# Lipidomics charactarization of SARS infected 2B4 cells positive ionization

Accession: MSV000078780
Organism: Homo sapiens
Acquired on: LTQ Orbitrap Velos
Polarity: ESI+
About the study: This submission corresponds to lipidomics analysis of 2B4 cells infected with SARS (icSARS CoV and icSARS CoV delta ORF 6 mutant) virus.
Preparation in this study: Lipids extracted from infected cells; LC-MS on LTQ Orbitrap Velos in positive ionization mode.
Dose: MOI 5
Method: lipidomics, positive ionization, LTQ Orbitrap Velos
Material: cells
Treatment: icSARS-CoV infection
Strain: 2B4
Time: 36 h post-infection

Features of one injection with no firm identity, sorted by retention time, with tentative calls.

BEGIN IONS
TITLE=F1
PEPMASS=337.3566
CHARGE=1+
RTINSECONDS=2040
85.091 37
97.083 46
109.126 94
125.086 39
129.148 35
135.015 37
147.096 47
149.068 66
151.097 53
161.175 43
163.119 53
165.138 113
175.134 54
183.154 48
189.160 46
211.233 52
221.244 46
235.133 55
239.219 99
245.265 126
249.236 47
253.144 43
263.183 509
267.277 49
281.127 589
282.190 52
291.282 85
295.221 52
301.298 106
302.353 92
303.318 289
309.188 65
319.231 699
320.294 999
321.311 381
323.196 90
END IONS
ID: Best ion formula, uncertain: C22H45N2+. Much of the strong signal is not assigned to this ion.

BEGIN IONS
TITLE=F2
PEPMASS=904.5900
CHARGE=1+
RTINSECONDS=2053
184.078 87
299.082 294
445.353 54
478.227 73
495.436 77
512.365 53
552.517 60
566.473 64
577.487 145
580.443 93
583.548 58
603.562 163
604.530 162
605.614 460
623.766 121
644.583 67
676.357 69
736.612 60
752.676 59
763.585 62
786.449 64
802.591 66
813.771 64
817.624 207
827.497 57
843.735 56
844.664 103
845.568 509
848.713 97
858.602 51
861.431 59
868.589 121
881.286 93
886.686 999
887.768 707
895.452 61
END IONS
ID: Best ion formula, uncertain: C47H87NO13P+. This scan alone may not settle the call.

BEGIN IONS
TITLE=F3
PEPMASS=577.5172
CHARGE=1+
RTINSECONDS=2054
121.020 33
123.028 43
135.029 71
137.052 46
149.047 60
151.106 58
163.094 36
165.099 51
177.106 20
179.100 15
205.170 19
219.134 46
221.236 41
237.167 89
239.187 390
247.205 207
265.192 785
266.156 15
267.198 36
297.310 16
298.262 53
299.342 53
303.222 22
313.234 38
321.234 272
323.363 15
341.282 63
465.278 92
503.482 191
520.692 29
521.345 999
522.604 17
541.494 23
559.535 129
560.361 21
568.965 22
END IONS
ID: Best ion formula, uncertain: C37H69O4+. This scan alone may not settle the call. Much of the strong signal is not assigned to this ion.

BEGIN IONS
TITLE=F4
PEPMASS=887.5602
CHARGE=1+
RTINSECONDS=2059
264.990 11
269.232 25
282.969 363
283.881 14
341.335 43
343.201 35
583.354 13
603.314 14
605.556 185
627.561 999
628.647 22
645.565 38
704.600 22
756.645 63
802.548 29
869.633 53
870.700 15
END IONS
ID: Probably PI 38:4, C47H83O13P, as [M+H]+. This scan alone may not settle the call.
Fragment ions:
  282.969 C3H8O13P+

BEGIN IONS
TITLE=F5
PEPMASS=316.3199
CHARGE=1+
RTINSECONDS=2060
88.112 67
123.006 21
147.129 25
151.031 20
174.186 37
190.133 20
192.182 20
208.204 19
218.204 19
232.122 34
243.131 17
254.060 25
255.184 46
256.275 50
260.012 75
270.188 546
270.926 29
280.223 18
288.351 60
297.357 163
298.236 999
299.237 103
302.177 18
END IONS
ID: Ion formula C19H42NO2+; adduct and structure open.

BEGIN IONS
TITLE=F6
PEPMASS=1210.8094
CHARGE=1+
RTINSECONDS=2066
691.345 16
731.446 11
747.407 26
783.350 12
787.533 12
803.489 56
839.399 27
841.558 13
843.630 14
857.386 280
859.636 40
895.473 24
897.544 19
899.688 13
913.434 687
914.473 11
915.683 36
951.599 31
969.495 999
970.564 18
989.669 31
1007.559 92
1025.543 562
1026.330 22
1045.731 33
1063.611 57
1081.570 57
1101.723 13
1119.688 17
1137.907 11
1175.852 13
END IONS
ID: Best ion formula, uncertain: C61H109N11NaO12+. This scan alone may not settle the call. Much of the strong signal is not assigned to this ion.

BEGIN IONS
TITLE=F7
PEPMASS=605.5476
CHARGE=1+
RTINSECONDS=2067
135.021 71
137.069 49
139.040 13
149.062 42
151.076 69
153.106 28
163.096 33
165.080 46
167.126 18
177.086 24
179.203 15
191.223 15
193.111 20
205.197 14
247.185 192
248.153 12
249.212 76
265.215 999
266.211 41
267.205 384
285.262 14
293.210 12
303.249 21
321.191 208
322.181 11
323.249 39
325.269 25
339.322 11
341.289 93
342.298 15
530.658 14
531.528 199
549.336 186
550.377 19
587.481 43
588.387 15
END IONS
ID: Ion formula C39H73O4+; adduct and structure open. This scan alone may not settle the call.

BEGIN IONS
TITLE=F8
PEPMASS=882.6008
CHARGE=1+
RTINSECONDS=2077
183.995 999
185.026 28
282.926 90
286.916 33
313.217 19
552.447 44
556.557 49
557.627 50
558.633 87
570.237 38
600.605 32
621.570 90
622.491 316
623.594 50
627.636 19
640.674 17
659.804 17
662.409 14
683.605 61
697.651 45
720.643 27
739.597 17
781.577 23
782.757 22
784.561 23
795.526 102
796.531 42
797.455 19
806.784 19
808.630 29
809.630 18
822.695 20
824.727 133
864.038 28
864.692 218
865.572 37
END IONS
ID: Tentatively the lipid PC 44:10 (C52H84NO8P, [M+H]+). This scan alone may not settle the call.
Fragment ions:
  623.594 C40H79O4+

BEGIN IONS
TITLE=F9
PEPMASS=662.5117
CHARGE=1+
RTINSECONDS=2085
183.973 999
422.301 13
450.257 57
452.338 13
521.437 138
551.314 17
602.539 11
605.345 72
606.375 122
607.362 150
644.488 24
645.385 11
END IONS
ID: Best ion formula, uncertain: C36H73NO7P+. This scan alone may not settle the call. Much of the strong signal is not assigned to this ion.

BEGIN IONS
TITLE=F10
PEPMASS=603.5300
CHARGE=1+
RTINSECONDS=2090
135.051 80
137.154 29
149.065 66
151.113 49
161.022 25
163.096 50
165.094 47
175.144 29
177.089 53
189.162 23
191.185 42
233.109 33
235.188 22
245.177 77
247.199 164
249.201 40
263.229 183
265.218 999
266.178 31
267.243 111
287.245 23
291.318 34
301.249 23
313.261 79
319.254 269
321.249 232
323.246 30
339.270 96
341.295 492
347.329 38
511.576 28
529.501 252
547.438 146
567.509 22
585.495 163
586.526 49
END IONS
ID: Best ion formula, uncertain: C39H71O4+. This scan alone may not settle the call.

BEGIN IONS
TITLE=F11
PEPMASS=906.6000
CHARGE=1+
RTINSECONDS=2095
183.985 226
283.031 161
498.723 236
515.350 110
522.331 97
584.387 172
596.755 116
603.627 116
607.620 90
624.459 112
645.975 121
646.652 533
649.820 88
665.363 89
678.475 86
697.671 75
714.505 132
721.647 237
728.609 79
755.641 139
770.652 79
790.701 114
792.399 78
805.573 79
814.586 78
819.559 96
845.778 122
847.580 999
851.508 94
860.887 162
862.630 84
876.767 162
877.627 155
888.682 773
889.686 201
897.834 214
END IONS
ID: Best ion formula, uncertain: C47H87NO13P+. What was isolated is the M+2 isotope of that ion.

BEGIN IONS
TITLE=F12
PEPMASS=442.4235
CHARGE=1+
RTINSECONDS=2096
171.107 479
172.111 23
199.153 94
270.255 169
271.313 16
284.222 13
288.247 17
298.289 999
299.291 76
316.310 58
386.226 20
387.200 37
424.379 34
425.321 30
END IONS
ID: Best ion formula, uncertain: C27H56NO3+. This scan alone may not settle the call.

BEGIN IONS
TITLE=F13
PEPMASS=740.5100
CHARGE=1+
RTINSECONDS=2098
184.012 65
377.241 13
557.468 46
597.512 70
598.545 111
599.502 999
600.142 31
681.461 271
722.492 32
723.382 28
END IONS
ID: Best ion formula, uncertain: C41H73NO8P+. What was isolated is the M+2 isotope of that ion.

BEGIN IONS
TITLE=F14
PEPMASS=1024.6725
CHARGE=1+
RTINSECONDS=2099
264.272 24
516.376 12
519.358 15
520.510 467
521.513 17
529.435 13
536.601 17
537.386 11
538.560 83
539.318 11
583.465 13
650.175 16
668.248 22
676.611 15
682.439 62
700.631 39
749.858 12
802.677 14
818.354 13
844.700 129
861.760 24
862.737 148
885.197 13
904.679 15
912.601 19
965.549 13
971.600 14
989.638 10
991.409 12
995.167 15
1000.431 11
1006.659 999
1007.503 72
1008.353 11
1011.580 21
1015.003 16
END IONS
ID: Best ion formula, uncertain: C52H98NO18+. This scan alone may not settle the call.

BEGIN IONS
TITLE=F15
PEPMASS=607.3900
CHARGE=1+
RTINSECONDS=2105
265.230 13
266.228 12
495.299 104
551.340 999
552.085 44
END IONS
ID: Best ion formula, uncertain: C38H56O4P+. This scan alone may not settle the call.

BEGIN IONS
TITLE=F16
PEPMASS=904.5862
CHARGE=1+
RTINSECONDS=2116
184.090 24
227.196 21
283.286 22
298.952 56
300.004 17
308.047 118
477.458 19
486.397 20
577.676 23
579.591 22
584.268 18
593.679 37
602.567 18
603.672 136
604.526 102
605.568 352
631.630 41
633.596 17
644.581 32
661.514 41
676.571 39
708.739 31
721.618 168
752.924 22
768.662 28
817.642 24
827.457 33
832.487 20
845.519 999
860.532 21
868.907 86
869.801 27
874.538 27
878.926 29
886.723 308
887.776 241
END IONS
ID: Tentatively the lipid PI 38:4 (C47H83O13P, [M+NH4]+). This scan alone may not settle the call.
Fragment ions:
  845.519 C44H78O13P+ (loss of C3H9N)
  661.514 C37H74O7P+
